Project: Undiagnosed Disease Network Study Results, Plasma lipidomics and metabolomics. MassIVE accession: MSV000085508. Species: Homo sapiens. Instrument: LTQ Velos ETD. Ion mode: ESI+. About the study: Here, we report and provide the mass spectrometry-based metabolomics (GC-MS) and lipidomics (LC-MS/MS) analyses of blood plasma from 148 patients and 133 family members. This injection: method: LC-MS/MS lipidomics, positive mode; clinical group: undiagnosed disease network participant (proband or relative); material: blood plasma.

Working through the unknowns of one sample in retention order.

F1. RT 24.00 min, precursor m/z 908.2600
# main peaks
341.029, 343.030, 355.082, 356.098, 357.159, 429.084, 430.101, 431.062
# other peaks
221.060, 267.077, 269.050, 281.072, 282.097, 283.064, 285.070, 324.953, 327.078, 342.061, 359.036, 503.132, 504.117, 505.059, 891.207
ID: Reads as siloxane background ion. A better scan would help confirm this.

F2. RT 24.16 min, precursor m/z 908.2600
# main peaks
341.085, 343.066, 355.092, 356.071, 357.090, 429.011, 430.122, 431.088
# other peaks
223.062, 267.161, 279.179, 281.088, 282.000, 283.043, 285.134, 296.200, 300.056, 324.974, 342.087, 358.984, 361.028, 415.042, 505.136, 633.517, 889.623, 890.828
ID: Reads as siloxane background ion. A better scan would help confirm this.

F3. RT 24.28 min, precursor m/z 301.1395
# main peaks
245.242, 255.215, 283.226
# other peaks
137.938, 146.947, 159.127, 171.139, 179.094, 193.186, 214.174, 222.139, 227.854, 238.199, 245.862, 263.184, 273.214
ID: Tentative composition C16H22NaO4+. This ion alone may not settle the call.

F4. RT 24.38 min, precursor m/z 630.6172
# main peaks
264.269 [C18H34N+], 282.279 [C18H36NO+]
# other peaks
252.269 [C17H34N+]
ID: Tentatively the lipid Cer 42:2;O2 (C42H81NO3, [M+H-H2O]+).

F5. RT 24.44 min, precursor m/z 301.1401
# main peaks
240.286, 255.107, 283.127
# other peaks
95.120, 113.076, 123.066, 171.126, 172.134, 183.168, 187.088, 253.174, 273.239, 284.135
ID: The ion is C16H22NaO4+. This ion alone may not settle the call.

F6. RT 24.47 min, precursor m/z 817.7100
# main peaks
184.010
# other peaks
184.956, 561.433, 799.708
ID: Tentative composition C47H98N2O6P+. A better scan would help confirm this.

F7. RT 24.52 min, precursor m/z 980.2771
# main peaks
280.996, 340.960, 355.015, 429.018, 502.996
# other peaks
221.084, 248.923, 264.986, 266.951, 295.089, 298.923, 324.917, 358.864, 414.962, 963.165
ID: Reads as siloxane background ion. A better scan would help confirm this.

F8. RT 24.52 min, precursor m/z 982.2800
# main peaks
281.085 [C20H11NO+•], 282.033, 283.073, 299.006, 341.062, 343.026, 355.087 [C12H19O12+], 356.134 [C16H22NO8+], 357.093, 429.084 [C24H15NO7+•], 430.148 [C22H24NO8+], 431.085, 503.064, 504.116 [C23H22NO12+], 505.117 [C20H25O15+]
# other peaks
221.094, 249.180, 265.109, 267.123 [C14H19O5+], 285.052, 300.137 [C21H18NO+], 301.126, 325.153 [C16H23NO6+•], 342.046 [C13H12NO10+], 359.033, 415.191 [C27H27O4+], 417.101 [C17H21O12+], 965.166
ID: Tentative composition C43H52NO25+. A better scan would help confirm this.

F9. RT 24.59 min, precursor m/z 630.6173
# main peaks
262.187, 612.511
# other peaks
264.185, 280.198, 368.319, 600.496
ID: The ion is C42H80NO2+. A better scan would help confirm this. Much of the strong signal is not assigned to this ion.

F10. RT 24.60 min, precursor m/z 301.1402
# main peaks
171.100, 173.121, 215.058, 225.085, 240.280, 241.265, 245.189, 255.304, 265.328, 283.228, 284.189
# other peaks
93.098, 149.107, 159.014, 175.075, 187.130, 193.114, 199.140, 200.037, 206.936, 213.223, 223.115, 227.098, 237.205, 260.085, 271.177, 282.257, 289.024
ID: Tentative composition C16H22NaO4+. This ion alone may not settle the call.

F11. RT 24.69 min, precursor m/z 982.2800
# main peaks
281.055, 282.081 [C9H16NO9+], 283.095, 299.130 [C21H17NO+•], 341.080 [C22H13O4+], 355.120 [C23H17NO3+•], 357.108, 429.065 [C17H17O13+], 430.103 [C10H24NO17+], 431.198, 503.220 [C34H31O4+], 504.104, 505.130
# other peaks
265.117, 267.012, 269.034, 270.089, 300.187, 301.150 [C11H25O9+], 327.156, 342.130 [C16H22O8+•], 356.065 [C7H18NO15+], 415.088 [C17H19O12+], 417.123 [C14H25O14+], 894.243, 919.810, 964.085, 964.956
ID: Tentative composition C43H52NO25+. A better scan would help confirm this.

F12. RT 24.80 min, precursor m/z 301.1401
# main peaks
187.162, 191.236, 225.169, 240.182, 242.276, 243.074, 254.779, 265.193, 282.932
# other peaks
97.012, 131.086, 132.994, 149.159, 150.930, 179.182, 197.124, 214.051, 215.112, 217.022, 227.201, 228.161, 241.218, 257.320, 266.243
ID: The ion is C16H22NaO4+. This ion alone may not settle the call.

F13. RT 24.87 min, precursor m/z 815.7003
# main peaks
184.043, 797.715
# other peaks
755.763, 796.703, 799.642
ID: Tentative composition C47H96N2O6P+. A better scan would help confirm this.

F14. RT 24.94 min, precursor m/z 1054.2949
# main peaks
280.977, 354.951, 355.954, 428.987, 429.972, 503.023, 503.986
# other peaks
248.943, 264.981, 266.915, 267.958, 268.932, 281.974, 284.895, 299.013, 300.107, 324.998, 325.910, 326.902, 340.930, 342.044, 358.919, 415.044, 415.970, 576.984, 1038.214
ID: Reads as siloxane background ion. A better scan would help confirm this.

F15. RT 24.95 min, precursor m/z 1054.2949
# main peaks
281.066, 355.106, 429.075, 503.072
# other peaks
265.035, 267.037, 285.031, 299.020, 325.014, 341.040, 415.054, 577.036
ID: Reads as siloxane background ion. A better scan would help confirm this.

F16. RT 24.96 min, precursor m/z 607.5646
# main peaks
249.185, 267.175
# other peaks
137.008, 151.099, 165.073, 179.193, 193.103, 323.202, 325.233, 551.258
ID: The ion is C39H75O4+. A better scan would help confirm this.

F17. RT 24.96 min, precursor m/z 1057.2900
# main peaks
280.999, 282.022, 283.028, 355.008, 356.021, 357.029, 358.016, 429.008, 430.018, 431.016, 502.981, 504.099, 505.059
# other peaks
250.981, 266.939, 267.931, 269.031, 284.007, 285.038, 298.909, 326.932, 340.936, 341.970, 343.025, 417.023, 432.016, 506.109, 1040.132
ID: Reads as siloxane background ion. A better scan would help confirm this.

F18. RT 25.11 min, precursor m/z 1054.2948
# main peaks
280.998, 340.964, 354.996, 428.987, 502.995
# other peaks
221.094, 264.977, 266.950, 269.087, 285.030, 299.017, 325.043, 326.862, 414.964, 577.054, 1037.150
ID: Reads as siloxane background ion. A better scan would help confirm this.

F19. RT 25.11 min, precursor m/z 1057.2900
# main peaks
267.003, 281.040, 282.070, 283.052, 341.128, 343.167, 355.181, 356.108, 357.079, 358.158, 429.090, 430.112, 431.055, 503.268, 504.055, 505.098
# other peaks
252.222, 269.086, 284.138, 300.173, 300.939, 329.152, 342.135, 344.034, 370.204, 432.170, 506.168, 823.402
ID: Reads as siloxane background ion. A better scan would help confirm this.
